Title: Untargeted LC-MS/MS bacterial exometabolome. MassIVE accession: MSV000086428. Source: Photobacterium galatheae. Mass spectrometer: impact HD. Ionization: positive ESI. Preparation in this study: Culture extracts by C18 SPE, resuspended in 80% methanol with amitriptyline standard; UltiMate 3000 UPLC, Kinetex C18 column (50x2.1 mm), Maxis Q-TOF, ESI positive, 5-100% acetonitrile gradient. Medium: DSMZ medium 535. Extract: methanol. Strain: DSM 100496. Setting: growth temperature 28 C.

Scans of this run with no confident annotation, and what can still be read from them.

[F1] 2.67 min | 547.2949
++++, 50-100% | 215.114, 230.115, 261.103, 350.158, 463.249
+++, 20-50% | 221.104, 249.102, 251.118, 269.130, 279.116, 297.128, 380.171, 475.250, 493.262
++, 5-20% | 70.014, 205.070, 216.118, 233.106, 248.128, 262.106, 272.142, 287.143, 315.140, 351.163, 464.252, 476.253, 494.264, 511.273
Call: Losses from the precursor: 2 H2O to 511.273, 3 H2O to 493.262.

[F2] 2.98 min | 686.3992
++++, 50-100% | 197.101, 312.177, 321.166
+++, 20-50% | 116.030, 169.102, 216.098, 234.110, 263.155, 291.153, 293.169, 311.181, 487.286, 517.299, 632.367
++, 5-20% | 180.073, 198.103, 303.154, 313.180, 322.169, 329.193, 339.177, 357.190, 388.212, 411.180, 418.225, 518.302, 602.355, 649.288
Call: Losses from the precursor: 3 H2O to 632.367. By mass alone: 169.102 C13H13+.

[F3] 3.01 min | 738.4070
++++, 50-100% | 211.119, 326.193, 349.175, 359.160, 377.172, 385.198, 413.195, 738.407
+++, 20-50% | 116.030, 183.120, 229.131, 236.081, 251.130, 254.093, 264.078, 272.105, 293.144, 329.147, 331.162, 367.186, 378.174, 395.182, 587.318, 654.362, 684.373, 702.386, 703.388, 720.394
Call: Losses from the precursor: H2O to 720.394, 2 H2O to 702.386, 3 H2O to 684.373.

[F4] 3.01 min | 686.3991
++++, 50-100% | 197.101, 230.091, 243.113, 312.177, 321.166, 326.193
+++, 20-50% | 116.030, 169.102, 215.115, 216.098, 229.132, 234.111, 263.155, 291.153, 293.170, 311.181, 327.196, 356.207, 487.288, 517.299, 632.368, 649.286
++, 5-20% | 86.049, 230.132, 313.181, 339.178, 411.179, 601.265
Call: Losses from the precursor: 3 H2O to 632.368. By mass alone: 169.102 C13H13+.

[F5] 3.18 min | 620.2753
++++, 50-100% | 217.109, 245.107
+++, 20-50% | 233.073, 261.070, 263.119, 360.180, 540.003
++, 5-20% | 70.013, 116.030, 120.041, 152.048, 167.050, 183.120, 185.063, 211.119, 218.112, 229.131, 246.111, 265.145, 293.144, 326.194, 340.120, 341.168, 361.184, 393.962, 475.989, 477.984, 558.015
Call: Tentative composition C25H42N5O13+. This spectrum alone may not be enough to confirm it.
Annotated peaks: 167.050 C12H7O+ | 245.107 C17H13N2+ | 263.119 C17H15N2O+ | 293.144 C10H21N4O6+ | 360.180 C20H26NO5+

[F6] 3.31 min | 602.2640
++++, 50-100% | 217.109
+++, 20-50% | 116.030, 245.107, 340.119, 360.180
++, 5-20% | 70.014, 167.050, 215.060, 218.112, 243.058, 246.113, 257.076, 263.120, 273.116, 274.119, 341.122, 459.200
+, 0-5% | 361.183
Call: Ranked ion formulas (unconfirmed): C28H44NO11S+, score 0.08.

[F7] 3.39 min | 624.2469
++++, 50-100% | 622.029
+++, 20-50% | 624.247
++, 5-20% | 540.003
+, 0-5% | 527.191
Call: Tentative composition C29H39N5NaO7S+. This spectrum alone may not be enough to confirm it. Much of the strong signal is not assigned to this ion.

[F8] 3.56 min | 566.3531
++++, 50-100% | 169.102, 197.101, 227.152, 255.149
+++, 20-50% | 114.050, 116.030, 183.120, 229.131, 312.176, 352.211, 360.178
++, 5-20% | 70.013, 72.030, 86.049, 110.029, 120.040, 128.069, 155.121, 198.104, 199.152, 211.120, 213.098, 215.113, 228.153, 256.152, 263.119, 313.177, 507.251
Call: By mass alone: 169.102 C13H13+.

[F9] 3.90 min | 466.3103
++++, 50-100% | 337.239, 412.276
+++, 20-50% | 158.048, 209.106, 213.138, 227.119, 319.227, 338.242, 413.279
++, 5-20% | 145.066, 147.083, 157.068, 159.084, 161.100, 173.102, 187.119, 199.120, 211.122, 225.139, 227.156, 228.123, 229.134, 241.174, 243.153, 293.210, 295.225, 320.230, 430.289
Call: Losses from the precursor: 3 H2O to 412.276. By mass alone: 173.102 C6H13N4O2+.

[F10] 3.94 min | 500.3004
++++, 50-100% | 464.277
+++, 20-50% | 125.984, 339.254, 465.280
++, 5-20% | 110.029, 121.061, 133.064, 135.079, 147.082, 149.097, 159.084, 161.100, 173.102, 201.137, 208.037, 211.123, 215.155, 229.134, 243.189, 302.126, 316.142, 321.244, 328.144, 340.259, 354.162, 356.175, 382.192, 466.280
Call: Losses from the precursor: 2 H2O to 464.277. By mass alone: 149.097 C10H13O+.

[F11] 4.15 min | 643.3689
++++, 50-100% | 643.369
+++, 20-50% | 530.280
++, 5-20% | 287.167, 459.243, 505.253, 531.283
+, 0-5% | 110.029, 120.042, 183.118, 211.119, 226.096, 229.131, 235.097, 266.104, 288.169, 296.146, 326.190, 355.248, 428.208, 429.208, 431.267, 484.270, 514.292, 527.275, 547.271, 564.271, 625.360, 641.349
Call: Unassigned.

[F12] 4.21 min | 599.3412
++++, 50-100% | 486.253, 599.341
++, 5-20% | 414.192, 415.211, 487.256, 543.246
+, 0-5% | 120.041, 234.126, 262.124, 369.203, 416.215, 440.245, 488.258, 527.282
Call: Not annotated.

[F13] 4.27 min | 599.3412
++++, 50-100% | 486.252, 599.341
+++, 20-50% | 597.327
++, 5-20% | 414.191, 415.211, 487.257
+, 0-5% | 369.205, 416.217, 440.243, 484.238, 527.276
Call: No annotation.

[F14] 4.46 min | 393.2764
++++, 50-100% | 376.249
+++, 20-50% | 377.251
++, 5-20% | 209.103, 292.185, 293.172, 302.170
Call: Losses from the precursor: NH3 to 376.249. Ranked ion formulas (unconfirmed): C20H38N2NaO4+, score 0.85; C19H41N2O4S+, score 0.13. If right, neutral C20H38N2O4, [M+Na]+. If C20H38N2NaO4+: main product ions: 376.249 C20H35NNaO4+, 293.172 C15H26NaO4+.

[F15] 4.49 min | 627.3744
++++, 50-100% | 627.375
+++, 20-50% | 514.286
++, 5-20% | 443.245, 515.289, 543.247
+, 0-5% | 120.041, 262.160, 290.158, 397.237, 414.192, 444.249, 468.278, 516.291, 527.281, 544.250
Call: Unknown.

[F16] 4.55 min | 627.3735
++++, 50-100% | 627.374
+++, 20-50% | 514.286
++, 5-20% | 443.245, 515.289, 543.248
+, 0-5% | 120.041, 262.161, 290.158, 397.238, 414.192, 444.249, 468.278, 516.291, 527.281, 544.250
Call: Unassigned.

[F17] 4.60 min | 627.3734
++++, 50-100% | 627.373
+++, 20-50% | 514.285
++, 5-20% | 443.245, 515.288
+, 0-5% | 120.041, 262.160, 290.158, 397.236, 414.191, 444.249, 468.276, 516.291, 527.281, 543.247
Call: No confident match or formula.

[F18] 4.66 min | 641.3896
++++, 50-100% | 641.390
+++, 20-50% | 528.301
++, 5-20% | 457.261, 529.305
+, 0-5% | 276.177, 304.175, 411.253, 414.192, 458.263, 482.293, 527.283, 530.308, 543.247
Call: Unassigned.

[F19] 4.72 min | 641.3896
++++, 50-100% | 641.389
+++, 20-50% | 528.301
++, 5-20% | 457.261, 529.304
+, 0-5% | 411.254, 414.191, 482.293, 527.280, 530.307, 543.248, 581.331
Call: Not annotated.
